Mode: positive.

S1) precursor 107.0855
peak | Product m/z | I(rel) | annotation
1 | 79.0543 | 1.000 | C6H7+
2 | 107.0855 | 0.298 | C8H11+ precursor
3 | 95.0492 | 0.264 | 
4 | 91.0542 | 0.241 | C7H7+
5 | 80.0495 | 0.142 | 
6 | 53.0390 | 0.130 | C4H5+
7 | 105.0700 | 0.101 | 
8 | 105.0448 | 0.055 | 
9 | 80.0573 | 0.051 | 
10 | 65.0388 | 0.028 | 
11 | 67.0544 | 0.024 | 
12 | 77.0386 | 0.014 | 
13 | 81.0335 | 0.013 | 
14 | 96.0525 | 0.012 | 
Best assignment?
Tentative composition C8H11+. tR 67 s.

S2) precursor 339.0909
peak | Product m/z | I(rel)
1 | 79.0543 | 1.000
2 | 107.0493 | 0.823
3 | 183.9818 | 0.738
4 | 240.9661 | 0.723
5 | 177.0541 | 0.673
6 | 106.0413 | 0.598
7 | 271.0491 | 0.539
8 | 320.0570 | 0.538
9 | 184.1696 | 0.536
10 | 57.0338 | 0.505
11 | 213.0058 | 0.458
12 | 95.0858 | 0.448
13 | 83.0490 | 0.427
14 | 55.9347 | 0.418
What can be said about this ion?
Low-mass fragments fit 107.0493 C7H7O+, 95.0858 C7H11+, 83.0490 C5H7O+, 79.0543 C6H7+, 57.0338 C3H5O+. tR 40 s.

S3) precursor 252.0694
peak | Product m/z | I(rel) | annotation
1 | 252.0688 | 1.000 | C12H14NO3S+ precursor
2 | 206.0635 | 0.645 | C11H12NOS+
3 | 130.0652 | 0.224 | C9H8N+
4 | 173.0835 | 0.185 | C11H11NO+•
5 | 164.0529 | 0.132 | C9H10NS+
6 | 210.0583 | 0.109 | C10H12NO2S+
7 | 195.0350 | 0.077 | C9H9NO2S+•
8 | 234.0583 | 0.069 | C12H12NO2S+
9 | 191.0701 | 0.056 | C11H11O3+
10 | 180.0477 | 0.047 | C9H10NOS+
11 | 207.0667 | 0.045 | 
12 | 192.0481 | 0.042 | C10H10NOS+
13 | 233.0807 | 0.035 | 
14 | 209.0501 | 0.034 | 
What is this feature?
Likely formula C12H13NO3S ([M+H]+, ion C12H14NO3S+). tR 92 s.

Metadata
Source: Alternaria
Instrument: Q Exactive
Preparation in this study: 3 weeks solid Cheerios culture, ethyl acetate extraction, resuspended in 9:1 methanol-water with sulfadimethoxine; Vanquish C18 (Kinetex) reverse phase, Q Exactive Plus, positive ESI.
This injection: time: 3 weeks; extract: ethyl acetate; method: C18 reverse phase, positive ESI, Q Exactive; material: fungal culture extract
Project: Chemical and Genetic Fungal Diversity
Tags: LCMS, ALTERNARIA
MassIVE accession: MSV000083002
